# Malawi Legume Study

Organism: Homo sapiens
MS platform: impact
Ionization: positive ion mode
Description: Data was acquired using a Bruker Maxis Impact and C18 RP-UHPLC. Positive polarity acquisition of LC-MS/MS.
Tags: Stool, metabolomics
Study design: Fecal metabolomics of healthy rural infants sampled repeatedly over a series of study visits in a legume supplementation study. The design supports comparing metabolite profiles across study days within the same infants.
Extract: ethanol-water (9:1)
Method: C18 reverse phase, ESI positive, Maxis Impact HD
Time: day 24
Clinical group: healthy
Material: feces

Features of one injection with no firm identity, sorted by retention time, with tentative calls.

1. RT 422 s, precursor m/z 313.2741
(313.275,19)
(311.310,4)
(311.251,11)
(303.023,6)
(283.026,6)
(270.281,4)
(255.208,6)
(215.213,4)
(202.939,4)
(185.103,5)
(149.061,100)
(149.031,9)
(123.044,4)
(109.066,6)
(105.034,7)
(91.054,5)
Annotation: Composition C19H37O3+; not identified further. A better scan would help confirm this. Much of the strong signal is not assigned to this ion.

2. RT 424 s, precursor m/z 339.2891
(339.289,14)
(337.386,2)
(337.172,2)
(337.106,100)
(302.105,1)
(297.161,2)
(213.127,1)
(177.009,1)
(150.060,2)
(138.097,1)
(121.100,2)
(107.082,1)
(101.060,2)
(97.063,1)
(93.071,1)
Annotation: Composition C21H39O3+; not identified further. A better scan would help confirm this. Much of the strong signal is not assigned to this ion.

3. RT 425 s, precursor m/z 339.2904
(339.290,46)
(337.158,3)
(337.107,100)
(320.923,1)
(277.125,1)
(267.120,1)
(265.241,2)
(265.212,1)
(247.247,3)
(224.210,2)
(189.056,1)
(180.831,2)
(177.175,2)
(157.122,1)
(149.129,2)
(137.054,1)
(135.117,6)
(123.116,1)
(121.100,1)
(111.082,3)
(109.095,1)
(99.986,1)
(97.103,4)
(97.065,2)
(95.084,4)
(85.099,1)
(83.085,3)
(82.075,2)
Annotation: Composition C21H39O3+; not identified further. A better scan would help confirm this. Much of the strong signal is not assigned to this ion.

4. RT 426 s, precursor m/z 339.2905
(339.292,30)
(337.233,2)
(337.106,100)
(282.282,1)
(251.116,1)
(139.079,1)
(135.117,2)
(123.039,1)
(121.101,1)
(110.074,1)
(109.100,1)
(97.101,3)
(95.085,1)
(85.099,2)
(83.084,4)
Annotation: Composition C21H39O3+; not identified further. A better scan would help confirm this. Much of the strong signal is not assigned to this ion.

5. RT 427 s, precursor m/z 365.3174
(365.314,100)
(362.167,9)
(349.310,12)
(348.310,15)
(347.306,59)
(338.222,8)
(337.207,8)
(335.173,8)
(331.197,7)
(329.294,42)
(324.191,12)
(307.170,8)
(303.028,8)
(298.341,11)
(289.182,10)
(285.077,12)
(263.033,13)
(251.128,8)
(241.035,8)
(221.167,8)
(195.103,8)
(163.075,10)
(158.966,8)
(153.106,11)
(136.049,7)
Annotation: Tentative composition C22H41N2O2+.

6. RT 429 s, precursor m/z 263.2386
(263.237,100) [C18H31O+ precursor]
(261.107,5)
(246.921,6)
(246.234,7) [C18H30+•]
(245.226,34) [C18H29+ (loss of H2O)]
(233.100,8)
(228.974,5)
(219.209,5)
(207.210,5) [C15H27+ (loss of C3H4O)]
(207.169,6)
(205.137,6)
(203.076,5)
(193.158,7) [C13H21O+ (loss of C5H10)]
(190.173,6) [C14H22+•]
(183.180,6)
(179.180,18) [C13H23+ (loss of C5H8O)]
(178.171,5)
(164.148,8)
(161.131,5)
(149.133,7) [C11H17+ (loss of C7H14O)]
(148.087,6)
(141.129,6) [C9H17O+ (loss of C9H14)]
(135.116,6)
(133.100,20)
(122.060,8)
(121.102,12) [C9H13+ (loss of C9H18O)]
(111.079,5)
(109.100,15) [C8H13+ (loss of C10H18O)]
(107.084,5)
(99.082,5)
(97.098,5)
(95.085,13) [C7H11+ (loss of C11H20O)]
(93.070,6) [C7H9+ (loss of C11H22O)]
(91.053,4)
(81.071,41) [C6H9+ (loss of C12H22O)]
(80.948,6)
Annotation: Tentative composition C18H31O+. Confidence 0.83.

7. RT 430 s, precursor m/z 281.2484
(281.247,29) [C18H33O2+ precursor]
(264.243,31)
(263.236,100) [C18H31O+ (loss of H2O)]
(246.232,17)
(245.230,36)
(221.224,10)
(207.177,19)
(199.167,14)
(193.161,12)
(189.162,10)
(181.162,10)
(179.178,13)
(179.145,38) [C12H19O+ (loss of C6H14O)]
(171.141,17)
(167.141,13)
(165.128,10) [C11H17O+ (loss of C7H16O)]
(163.150,12)
(161.134,34)
(151.113,19) [C10H15O+ (loss of C8H18O)]
(149.134,15)
(147.118,11) [C11H15+ (loss of C7H18O2)]
(135.118,20)
(133.100,21) [C10H13+ (loss of C8H20O2)]
(125.134,31) [C9H17+ (loss of C9H16O2)]
(123.117,22) [C9H15+ (loss of C9H18O2)]
(121.103,9)
(119.085,11) [C9H11+ (loss of C9H22O2)]
(111.116,28) [C8H15+ (loss of C10H18O2)]
(109.103,29)
(99.080,10) [C6H11O+ (loss of C12H22O)]
(98.105,9)
(97.102,75) [C7H13+ (loss of C11H20O2)]
(95.084,33)
(85.101,12) [C6H13+ (loss of C12H20O2)]
(83.085,40) [C6H11+ (loss of C12H22O2)]
(81.070,25) [C6H9+]
Annotation: C18H33O2+; most likely C18H32O2 as [M+H]+. No structure assigned. Confidence 0.82.

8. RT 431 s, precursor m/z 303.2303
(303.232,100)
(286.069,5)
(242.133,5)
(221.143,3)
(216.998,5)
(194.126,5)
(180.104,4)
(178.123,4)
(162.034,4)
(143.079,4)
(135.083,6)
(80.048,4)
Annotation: Tentative composition C20H31O2+. A better scan would help confirm this.

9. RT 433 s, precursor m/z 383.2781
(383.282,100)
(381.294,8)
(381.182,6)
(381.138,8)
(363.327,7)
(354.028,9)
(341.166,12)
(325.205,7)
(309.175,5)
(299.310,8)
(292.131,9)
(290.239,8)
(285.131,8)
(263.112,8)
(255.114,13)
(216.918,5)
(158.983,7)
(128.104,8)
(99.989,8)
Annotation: Tentative composition C22H39O5+. A better scan would help confirm this.

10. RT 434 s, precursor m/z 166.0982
(166.097,100) [C8H12N3O+ precursor]
(148.088,5) [C8H10N3+ (loss of H2O)]
(127.052,5)
(125.082,14)
(124.087,93) [C6H10N3+ (loss of C2H2O)]
(108.057,5)
(84.045,5) [C4H6NO+ (loss of C4H6N2)]
(80.052,5)
Annotation: C8H12N3O+; most likely C8H11N3O as [M+H]+. No structure assigned. Confidence 0.86.
Chance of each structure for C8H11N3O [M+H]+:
  N-(2,5-dimethylpyrimidin-4-yl)acetamide, CC(=O)Nc1nc(C)ncc1C (in silico) (9%)
  CC(=O)Nc1cnc(C)nc1C (in silico) (4%)
  CC(=O)Nc1nc(C)cnc1C (in silico) (4%)
  not listed (83%)

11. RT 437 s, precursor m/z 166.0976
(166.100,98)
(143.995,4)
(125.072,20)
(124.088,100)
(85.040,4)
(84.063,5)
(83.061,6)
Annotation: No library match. Tentative formulas, best first: C8H12N3O+ (score 0.71, explains 82%). If right, neutral C8H11N3O, [M+H]+. Assuming C8H12N3O+: assigned ions: 125.072 C6H9N2O+, 124.088 C6H10N3+, 83.061 C4H7N2+. Neutral losses: C2H2O to 124.088.

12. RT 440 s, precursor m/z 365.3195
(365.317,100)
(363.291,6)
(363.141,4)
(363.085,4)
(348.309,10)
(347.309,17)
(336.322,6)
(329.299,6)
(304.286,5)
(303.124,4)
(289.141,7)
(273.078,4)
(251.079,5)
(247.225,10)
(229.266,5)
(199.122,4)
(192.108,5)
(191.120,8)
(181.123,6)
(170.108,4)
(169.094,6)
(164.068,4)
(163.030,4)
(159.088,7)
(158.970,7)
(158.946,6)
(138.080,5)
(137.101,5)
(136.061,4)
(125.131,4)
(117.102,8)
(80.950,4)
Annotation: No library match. No formula scored well. Neutral losses: H2O to 347.309, 2 H2O to 329.299. Fragments with one fitting formula: 117.102 C5H13N2O+.

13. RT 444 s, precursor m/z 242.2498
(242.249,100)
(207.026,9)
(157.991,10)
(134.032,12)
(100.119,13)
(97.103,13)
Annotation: Tentative composition C15H32NO+. A better scan would help confirm this.

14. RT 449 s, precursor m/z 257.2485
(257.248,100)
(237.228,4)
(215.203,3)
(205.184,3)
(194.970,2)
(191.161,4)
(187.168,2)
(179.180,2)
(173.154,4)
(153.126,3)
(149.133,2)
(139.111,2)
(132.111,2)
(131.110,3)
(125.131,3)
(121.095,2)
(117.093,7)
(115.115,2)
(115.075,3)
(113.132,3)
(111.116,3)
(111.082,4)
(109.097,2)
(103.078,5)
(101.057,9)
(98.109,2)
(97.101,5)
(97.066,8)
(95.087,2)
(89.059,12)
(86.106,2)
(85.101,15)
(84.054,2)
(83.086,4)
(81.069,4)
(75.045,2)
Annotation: Composition C16H33O2+; not identified further. A better scan would help confirm this.

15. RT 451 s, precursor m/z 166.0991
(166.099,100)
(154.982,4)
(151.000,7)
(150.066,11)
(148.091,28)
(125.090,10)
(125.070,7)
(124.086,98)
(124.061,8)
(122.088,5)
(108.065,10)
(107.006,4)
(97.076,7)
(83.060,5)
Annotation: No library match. No formula scored well. Fragments with one fitting formula: 97.076 C5H9N2+.

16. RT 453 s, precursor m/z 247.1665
(247.166,23) [C12H19N6+ precursor]
(221.157,8)
(213.075,6)
(205.099,6)
(189.111,5)
(188.076,14)
(165.116,10)
(148.083,7)
(124.087,100) [C6H10N3+ (loss of C6H9N3)]
(124.034,6)
(118.034,7)
Annotation: Tentative composition C12H19N6+. A better scan would help confirm this. Confidence 0.83.
